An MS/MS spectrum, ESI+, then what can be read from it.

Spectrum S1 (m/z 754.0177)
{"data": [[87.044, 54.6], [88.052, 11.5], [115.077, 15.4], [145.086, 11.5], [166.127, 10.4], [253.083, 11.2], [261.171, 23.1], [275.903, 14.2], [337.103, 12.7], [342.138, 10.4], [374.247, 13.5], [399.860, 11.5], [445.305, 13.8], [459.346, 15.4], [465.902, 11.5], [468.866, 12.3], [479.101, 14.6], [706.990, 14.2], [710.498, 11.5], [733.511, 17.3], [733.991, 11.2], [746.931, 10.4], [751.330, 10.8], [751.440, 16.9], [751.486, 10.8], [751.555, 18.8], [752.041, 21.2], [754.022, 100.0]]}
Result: Fragments with one fitting formula: 115.077 C6H11O2+, 87.044 C4H7O2+. No confident formula. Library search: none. RT 6.7 min.

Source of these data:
Acquired on: impact
Study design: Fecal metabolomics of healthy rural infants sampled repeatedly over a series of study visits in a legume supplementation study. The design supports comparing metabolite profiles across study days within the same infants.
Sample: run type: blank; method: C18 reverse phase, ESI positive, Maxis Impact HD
Dataset: Malawi Legume Study
